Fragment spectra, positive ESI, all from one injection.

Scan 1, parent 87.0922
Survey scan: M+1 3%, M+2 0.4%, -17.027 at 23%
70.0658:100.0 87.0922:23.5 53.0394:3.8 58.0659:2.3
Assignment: C4H11N2+; most likely C4H10N2 as [M+H]+. No structure assigned. RT 14.0 min. Energy setting: 35.
Peaks: 70.0658: C4H8N+ (loss of NH3); 87.0922: precursor
Structure candidates for C4H10N2 [M+H]+, most likely first: 2-methylprop-1-ene-1,1-diamine, CC(C)=C(N)N: 0.11; 1-imino-2-methylpropan-2-amine, CC(C)(N)C=N: 0.04; but-3-ene-1,1-diamine, C=CCC(N)N: 0.04; 2-(methylideneamino)propan-2-amine, C=NC(C)(C)N: 0.04; pyrrolidin-3-amine, NC1CCNC1: 0.03; not listed: 0.74

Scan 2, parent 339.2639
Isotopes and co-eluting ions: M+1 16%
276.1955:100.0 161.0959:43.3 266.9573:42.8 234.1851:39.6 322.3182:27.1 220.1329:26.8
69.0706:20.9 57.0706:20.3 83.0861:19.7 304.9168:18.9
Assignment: Fragments with one fitting formula: 83.0861 C6H11+, 69.0706 C5H9+. RT 13.9 min. Energy setting: 35.

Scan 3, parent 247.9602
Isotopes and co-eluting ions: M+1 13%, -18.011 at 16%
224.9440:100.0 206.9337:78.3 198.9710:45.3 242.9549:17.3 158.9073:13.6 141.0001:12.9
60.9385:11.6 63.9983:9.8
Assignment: Reads as inorganic or metal-containing ion. RT 13.6 min. Energy setting: 35.

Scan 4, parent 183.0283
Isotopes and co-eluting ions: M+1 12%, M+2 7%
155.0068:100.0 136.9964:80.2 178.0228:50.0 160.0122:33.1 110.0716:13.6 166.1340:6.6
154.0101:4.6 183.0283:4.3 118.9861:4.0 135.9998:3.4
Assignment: Unknown. RT 13.9 min. Energy setting: 35.

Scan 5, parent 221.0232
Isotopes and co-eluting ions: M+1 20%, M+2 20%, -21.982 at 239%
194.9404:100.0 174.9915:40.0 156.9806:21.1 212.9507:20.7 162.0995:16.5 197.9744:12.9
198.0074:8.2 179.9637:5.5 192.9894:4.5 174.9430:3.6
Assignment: Reads as inorganic or metal-containing ion. RT 14.0 min. Energy setting: 35.

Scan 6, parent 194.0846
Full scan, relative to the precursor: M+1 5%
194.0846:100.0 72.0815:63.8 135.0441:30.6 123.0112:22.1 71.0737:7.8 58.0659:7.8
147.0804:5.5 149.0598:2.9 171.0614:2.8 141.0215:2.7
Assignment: Best ion formula, uncertain: C7H16NO3S+. RT 13.6 min. Energy setting: 35.
Peaks: 58.0659: C3H8N+; 72.0815: C4H10N+; 123.0112: C3H7O3S+ (loss of C4H9N); 194.0846: precursor

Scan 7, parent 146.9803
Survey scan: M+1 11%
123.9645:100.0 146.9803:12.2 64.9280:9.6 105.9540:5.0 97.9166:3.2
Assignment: Reads as magnesium adduct ion (MgC2H4N2O2Cl+). RT 13.6 min. Energy setting: 35.

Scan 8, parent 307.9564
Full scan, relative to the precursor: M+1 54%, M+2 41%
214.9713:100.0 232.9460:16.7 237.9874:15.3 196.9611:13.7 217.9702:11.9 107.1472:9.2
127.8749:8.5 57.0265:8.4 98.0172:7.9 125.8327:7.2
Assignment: Reads as inorganic or metal-containing ion. RT 13.8 min. Energy setting: 35.

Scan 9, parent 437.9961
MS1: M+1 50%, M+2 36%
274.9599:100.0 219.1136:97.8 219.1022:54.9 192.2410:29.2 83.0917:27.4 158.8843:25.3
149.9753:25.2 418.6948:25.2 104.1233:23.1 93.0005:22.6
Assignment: Unknown. RT 14.0 min. Energy setting: 35.

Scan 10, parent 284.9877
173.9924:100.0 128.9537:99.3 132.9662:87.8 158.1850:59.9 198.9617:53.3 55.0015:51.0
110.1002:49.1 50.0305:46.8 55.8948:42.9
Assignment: Reads as inorganic or metal-containing ion. A better scan would help confirm this. RT 13.8 min. Energy setting: 35.

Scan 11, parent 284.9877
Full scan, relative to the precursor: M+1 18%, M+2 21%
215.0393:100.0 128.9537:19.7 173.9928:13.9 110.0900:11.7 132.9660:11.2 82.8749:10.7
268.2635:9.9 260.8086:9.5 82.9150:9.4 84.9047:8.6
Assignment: Reads as inorganic or metal-containing ion. A better scan would help confirm this. RT 14.0 min. Energy setting: 35.

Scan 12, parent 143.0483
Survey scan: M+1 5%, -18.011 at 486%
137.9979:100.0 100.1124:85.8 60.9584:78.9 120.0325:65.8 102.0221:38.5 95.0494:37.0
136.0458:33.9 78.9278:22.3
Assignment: Fragments with one fitting formula: 95.0494 C6H7O+. RT 14.1 min. Energy setting: 35.

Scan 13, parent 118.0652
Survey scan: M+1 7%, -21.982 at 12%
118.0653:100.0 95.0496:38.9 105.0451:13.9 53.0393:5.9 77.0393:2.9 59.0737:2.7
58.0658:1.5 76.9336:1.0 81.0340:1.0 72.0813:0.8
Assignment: Best ion formula, uncertain: C8H8N+. RT 13.9 min. Energy setting: 35.

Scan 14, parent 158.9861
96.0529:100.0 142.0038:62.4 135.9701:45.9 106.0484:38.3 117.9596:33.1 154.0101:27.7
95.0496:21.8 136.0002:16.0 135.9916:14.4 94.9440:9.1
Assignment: Unassigned. The spectrum may be mixed. RT 13.7 min. Energy setting: 35.

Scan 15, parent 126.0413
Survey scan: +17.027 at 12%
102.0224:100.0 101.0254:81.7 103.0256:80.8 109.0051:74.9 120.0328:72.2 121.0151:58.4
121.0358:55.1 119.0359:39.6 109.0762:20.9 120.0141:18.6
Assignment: Not annotated. RT 13.6 min. Energy setting: 35.

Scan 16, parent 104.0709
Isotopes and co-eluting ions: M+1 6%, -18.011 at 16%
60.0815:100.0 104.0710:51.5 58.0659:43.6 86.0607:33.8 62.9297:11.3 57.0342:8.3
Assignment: [M+H]+ of C4H9NO2, probably 3-aminoisobutanoic acid, CC(CN)C(=O)O. RT 13.9 min. Energy setting: 35.
Peaks: 57.0342: C3H5O+ (loss of CH5NO); 58.0659: C3H8N+ (loss of CH2O2); 60.0815: C3H10N+ (loss of CO2); 86.0607: C4H8NO+ (loss of H2O); 104.0710: precursor
Structure candidates for C4H9NO2 [M+H]+, most likely first: 3-aminoisobutanoic acid, CC(CN)C(=O)O: 0.72; not listed: 0.28

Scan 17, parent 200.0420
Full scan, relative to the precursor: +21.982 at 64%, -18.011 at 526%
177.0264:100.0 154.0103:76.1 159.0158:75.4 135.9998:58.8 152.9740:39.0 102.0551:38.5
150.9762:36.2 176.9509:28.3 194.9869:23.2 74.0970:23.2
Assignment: No annotation. RT 13.7 min. Energy setting: 35.

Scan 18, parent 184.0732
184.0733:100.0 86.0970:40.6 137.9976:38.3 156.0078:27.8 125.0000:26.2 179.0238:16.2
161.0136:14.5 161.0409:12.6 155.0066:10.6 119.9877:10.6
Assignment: Composition C5H15NO4P+; not identified further. A better scan would help confirm this. The spectrum may be mixed. RT 13.7 min. Energy setting: 35.

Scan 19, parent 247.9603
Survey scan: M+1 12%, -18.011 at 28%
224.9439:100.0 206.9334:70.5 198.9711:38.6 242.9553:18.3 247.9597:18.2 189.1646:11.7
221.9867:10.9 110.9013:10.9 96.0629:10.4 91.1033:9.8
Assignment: Reads as inorganic or metal-containing ion. RT 13.8 min. Energy setting: 35.

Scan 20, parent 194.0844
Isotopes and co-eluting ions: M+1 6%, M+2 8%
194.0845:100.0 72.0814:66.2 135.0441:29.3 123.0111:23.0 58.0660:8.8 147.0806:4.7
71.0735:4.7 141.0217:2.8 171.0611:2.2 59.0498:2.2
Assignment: Best ion formula, uncertain: C7H16NO3S+. RT 13.8 min. Energy setting: 35.
Peaks: 58.0660: C3H8N+; 72.0814: C4H10N+; 123.0111: C3H7O3S+ (loss of C4H9N); 194.0845: precursor

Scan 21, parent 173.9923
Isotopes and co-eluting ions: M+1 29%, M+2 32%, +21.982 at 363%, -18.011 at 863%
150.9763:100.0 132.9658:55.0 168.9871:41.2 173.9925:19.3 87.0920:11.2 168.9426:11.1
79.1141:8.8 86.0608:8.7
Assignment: Reads as inorganic or metal-containing ion. RT 13.8 min. Energy setting: 35.

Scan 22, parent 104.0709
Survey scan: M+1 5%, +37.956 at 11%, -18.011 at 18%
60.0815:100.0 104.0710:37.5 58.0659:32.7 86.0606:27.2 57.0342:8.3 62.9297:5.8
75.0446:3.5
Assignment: [M+H]+ of C4H9NO2, probably 3-aminoisobutanoic acid, CC(CN)C(=O)O. RT 13.7 min. Energy setting: 35.
Peaks: 57.0342: C3H5O+ (loss of CH5NO); 58.0659: C3H8N+ (loss of CH2O2); 60.0815: C3H10N+ (loss of CO2); 86.0606: C4H8NO+ (loss of H2O); 104.0710: precursor
Structure candidates for C4H9NO2 [M+H]+, most likely first: 3-aminoisobutanoic acid, CC(CN)C(=O)O: 0.72; not listed: 0.28

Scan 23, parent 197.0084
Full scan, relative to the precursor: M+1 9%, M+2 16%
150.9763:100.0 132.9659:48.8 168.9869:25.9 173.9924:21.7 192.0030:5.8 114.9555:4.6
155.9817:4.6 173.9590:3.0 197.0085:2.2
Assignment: Reads as inorganic or metal-containing ion. RT 13.7 min. Energy setting: 35.

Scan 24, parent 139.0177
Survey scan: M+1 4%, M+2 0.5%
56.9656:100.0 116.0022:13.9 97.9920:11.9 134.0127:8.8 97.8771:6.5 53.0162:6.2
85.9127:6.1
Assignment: Reads as inorganic or metal-containing ion. A better scan would help confirm this. RT 13.9 min. Energy setting: 35.

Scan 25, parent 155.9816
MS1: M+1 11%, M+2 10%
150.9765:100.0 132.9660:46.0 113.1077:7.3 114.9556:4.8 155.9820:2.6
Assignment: Reads as inorganic or metal-containing ion. RT 13.6 min. Energy setting: 35.

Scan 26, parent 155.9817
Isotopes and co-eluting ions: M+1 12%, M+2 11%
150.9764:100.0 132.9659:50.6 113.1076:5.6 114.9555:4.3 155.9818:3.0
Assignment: Reads as inorganic or metal-containing ion. RT 14.0 min. Energy setting: 35.

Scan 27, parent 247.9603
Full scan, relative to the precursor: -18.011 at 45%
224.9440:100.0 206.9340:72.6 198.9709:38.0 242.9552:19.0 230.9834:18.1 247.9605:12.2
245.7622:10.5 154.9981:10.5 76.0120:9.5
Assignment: Reads as inorganic or metal-containing ion. RT 14.0 min. Energy setting: 35.

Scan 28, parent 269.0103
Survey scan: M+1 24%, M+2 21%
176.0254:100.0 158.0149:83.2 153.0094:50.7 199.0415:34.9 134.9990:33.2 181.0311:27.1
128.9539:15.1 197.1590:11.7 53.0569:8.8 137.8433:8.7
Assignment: Reads as metal adduct ion. RT 13.7 min. Energy setting: 35.

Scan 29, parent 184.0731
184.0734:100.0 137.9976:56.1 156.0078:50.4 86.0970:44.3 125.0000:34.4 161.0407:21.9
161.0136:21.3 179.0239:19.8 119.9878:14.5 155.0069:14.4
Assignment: Precursor loses C3H9N to 125.0000, H3PO4 to 86.0970. Fragments with one fitting formula: 86.0970 C5H12N+. The spectrum may be mixed. RT 13.9 min. Energy setting: 35.

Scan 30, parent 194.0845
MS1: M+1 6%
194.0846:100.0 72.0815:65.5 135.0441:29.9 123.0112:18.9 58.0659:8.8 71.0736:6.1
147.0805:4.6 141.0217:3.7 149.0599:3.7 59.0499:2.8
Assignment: Best ion formula, uncertain: C7H16NO3S+. RT 14.1 min. Energy setting: 35.
Peaks: 58.0659: C3H8N+; 59.0499: C3H7O+; 72.0815: C4H10N+; 123.0112: C3H7O3S+ (loss of C4H9N); 194.0846: precursor

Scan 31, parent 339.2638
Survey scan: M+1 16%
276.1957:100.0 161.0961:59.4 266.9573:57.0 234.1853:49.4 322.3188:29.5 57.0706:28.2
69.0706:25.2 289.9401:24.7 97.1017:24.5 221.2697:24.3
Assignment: Fragments with one fitting formula: 161.0961 C11H13O+, 97.1017 C7H13+. RT 13.8 min. Energy setting: 35.

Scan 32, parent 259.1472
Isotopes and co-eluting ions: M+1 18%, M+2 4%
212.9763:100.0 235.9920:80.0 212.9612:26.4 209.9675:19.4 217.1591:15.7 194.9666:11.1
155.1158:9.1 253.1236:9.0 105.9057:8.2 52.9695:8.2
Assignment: Reads as inorganic or metal-containing ion. A better scan would help confirm this. RT 14.0 min. Energy setting: 35.

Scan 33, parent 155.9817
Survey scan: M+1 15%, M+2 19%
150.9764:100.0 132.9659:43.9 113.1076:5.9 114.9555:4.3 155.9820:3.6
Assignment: Reads as inorganic or metal-containing ion. RT 13.8 min. Energy setting: 35.

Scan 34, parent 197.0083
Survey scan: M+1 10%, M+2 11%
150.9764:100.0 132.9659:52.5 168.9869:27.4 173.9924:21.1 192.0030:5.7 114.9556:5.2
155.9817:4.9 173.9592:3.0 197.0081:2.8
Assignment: Reads as inorganic or metal-containing ion. RT 13.9 min. Energy setting: 35.

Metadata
Instrument: Q Exactive
Study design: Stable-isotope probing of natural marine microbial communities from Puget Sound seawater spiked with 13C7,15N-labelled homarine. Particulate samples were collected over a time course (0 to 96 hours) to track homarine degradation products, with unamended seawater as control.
Run details: time: 24 hours; method: HILIC positive mode DDA; material: marine particulate matter on filter; dose: 90 nM; latitude and longitude as deposited: 48.15 N, 123.01 W; setting: Puget Sound seawater, 8 m depth, summer; treatment: 13C7,15N-labelled homarine
Study: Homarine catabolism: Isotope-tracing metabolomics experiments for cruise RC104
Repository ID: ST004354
